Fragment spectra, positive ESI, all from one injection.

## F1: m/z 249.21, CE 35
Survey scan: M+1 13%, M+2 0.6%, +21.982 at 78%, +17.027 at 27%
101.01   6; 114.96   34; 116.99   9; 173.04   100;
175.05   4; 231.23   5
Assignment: Ion formula probably C13H29O4+. The call may need more than this one scan. RT 36.5 min.

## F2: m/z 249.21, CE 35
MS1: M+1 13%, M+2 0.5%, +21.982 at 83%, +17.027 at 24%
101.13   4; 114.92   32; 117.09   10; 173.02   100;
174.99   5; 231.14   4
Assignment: Ion formula probably C13H29O4+. The call may need more than this one scan. RT 36.4 min.

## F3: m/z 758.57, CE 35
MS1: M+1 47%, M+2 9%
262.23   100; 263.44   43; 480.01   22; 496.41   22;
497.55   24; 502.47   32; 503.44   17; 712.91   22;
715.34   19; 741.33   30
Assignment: Ion formula probably C42H81NO8P+. The call may need more than this one scan. RT 36.4 min.

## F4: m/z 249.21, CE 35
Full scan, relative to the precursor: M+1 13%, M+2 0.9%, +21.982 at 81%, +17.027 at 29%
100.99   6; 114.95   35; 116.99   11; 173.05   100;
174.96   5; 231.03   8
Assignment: Ion formula probably C13H29O4+. The call may need more than this one scan. RT 36.6 min.

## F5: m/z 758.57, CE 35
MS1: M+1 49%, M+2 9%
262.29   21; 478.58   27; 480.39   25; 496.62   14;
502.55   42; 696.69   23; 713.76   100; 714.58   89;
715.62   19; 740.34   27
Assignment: Ion formula probably C42H81NO8P+. The call may need more than this one scan. RT 36.7 min.

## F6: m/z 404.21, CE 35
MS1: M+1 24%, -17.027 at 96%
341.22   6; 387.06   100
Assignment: Ion formula probably C22H30NO6+. The call may need more than this one scan. RT 36.7 min.

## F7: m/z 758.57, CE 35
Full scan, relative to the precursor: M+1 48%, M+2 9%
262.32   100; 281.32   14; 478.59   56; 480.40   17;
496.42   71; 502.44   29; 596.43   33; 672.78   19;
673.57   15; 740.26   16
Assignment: Ion formula probably C42H81NO8P+. The call may need more than this one scan. RT 36.4 min.

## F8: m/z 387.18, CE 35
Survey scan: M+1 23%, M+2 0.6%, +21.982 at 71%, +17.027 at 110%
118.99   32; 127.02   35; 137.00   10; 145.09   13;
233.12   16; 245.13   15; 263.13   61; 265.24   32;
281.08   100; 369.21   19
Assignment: Ion formula probably C22H27O6+. The call may need more than this one scan. RT 36.5 min.

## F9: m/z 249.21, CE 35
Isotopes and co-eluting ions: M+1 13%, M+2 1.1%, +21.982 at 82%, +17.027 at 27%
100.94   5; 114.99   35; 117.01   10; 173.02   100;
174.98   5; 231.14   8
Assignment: Ion formula probably C13H29O4+. The call may need more than this one scan. RT 36.5 min.

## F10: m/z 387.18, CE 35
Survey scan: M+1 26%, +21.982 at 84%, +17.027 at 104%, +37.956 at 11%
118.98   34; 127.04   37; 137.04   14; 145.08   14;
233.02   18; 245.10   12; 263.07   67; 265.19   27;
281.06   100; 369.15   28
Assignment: Ion formula probably C22H27O6+. The call may need more than this one scan. RT 36.7 min.

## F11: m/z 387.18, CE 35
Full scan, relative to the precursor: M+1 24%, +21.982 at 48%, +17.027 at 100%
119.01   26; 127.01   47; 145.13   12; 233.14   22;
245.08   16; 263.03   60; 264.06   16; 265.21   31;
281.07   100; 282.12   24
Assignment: Ion formula probably C22H27O6+. The call may need more than this one scan. RT 36.7 min.

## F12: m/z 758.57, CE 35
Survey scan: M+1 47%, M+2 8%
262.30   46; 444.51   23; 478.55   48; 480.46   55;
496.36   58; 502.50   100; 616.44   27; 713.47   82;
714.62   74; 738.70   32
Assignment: Ion formula probably C42H81NO8P+. The call may need more than this one scan. RT 36.7 min.

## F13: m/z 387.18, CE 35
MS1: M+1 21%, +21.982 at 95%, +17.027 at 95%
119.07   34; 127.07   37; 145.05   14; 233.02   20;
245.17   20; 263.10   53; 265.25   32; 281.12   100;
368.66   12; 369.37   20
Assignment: Ion formula probably C22H27O6+. The call may need more than this one scan. RT 36.8 min.

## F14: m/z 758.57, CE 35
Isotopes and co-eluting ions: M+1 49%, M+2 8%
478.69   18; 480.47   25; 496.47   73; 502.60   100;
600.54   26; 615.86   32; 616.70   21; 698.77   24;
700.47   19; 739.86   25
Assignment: Ion formula probably C42H81NO8P+. The call may need more than this one scan. RT 36.5 min.

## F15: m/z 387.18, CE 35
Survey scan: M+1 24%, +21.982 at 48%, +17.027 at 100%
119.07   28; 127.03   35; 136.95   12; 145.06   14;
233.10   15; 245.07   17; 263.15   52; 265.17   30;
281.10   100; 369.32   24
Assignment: Ion formula probably C22H27O6+. The call may need more than this one scan. RT 36.6 min.

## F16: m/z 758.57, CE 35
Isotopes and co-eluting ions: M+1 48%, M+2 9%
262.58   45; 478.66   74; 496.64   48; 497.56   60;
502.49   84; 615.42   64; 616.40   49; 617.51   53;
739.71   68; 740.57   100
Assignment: Ion formula probably C42H81NO8P+. The call may need more than this one scan. RT 36.8 min.

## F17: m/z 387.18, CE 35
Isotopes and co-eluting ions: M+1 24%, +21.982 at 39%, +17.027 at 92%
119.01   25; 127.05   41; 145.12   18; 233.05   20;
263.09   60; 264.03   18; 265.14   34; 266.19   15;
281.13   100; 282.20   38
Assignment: Ion formula probably C22H27O6+. The call may need more than this one scan. RT 36.6 min.

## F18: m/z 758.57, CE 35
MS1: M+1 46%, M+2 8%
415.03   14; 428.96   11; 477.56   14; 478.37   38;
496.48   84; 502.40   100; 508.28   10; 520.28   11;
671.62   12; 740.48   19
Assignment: Ion formula probably C42H81NO8P+. The call may need more than this one scan. Estimated probability 0.76. RT 36.8 min.

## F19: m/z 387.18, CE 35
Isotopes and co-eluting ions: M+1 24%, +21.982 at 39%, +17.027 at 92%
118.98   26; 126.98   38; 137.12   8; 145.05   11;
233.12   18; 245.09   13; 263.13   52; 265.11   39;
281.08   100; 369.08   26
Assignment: Ion formula probably C22H27O6+. The call may need more than this one scan. RT 36.6 min.

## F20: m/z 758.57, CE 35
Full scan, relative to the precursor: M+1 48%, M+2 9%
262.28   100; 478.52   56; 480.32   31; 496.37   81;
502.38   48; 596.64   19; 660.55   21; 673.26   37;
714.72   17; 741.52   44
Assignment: Ion formula probably C42H81NO8P+. The call may need more than this one scan. RT 36.4 min.

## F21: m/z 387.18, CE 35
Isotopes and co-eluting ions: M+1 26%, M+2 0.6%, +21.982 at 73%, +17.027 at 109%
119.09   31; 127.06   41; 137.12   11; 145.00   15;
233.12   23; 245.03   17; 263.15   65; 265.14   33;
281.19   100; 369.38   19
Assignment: Ion formula probably C22H27O6+. The call may need more than this one scan. RT 36.7 min.

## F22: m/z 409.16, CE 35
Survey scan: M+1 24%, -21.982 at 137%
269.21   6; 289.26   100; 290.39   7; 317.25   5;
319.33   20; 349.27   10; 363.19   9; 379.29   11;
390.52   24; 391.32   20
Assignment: Ion formula probably C16H29N2O8S+. The call may need more than this one scan. RT 36.7 min.

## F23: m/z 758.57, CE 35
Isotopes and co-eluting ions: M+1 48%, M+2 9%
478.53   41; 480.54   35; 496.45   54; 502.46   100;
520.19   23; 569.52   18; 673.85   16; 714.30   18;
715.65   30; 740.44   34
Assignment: Ion formula probably C42H81NO8P+. The call may need more than this one scan. RT 36.8 min.

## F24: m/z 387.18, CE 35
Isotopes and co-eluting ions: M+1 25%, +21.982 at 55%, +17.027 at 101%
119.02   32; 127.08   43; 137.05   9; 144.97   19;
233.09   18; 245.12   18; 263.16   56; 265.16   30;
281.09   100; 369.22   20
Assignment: Ion formula probably C22H27O6+. The call may need more than this one scan. RT 36.5 min.

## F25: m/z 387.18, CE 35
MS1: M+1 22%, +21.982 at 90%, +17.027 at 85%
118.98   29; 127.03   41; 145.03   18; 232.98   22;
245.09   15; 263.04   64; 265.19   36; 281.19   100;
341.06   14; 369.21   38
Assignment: Ion formula probably C22H27O6+. The call may need more than this one scan. RT 36.8 min.

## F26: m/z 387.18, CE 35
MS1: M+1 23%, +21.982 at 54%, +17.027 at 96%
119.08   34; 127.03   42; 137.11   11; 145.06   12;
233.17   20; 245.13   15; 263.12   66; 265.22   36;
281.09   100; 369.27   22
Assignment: Ion formula probably C22H27O6+. The call may need more than this one scan. RT 36.7 min.

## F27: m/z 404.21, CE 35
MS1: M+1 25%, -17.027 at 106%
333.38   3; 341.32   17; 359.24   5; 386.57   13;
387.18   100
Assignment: Ion formula probably C22H30NO6+. The call may need more than this one scan. Estimated probability 0.64. RT 36.8 min.

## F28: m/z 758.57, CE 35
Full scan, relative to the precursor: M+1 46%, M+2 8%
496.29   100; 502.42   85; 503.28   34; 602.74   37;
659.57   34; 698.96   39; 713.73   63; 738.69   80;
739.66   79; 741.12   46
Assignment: Ion formula probably C42H81NO8P+. The call may need more than this one scan. RT 36.8 min.

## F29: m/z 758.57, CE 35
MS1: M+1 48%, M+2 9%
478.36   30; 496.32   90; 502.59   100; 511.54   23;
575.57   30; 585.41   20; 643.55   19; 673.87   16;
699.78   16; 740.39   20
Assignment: Ion formula probably C42H81NO8P+. The call may need more than this one scan. RT 36.8 min.

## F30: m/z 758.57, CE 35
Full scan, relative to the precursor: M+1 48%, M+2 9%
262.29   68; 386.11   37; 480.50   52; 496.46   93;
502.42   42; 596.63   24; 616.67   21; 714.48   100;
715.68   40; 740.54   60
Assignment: Ion formula probably C42H81NO8P+. The call may need more than this one scan. RT 36.7 min.

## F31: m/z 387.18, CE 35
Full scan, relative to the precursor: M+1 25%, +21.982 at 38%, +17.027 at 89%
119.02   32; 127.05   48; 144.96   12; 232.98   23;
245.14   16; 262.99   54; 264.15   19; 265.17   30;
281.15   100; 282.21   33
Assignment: Ion formula probably C22H27O6+. The call may need more than this one scan. RT 36.6 min.

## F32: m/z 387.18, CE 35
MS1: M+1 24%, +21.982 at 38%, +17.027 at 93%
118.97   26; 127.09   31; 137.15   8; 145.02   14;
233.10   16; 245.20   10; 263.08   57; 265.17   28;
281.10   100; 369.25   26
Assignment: Ion formula probably C22H27O6+. The call may need more than this one scan. RT 36.6 min.

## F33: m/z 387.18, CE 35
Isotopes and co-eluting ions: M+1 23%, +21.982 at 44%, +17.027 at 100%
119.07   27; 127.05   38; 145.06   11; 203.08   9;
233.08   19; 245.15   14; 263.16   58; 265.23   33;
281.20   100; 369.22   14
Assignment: Ion formula probably C22H27O6+. The call may need more than this one scan. RT 36.5 min.

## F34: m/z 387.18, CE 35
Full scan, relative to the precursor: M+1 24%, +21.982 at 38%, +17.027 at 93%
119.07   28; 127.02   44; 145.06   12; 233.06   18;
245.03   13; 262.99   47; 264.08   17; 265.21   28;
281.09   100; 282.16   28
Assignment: Ion formula probably C22H27O6+. The call may need more than this one scan. RT 36.6 min.

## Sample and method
Listed for the study as a whole: Medicago truncatula, blank sample
MS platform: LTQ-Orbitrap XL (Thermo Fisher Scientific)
This injection: treatment: 18O-labeled; organism: Medicago truncatula; tissue: shoot; cultivar: Jemalong A17
Dataset: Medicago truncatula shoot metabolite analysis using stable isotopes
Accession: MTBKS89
